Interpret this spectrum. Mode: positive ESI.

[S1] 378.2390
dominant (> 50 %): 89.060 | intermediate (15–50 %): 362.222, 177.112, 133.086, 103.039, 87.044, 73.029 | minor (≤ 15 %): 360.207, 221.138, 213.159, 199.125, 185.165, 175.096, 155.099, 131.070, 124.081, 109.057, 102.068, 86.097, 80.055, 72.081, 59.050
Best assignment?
C20H32N3O4+; most likely C20H31N3O4 as [M+H]+. No structure assigned. A better scan would help confirm this. Estimated probability 0.91. The spectrum may be mixed. Elutes at 7.8 min. Energy setting: 30.
Peak assignments: 59.050 = C3H7O+; 72.081 = C4H10N+; 73.029 = C3H5O2+; 86.097 = C5H12N+; 87.044 = C4H7O2+; 103.039 = C4H7O3+; 131.070 = C6H11O3+; 175.096 = C8H15O4+; 185.165 = C10H21N2O+; 213.159 = C11H21N2O2+

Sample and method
Mass spectrometer: Thermo Scientific Q Exactive Plus
MassIVE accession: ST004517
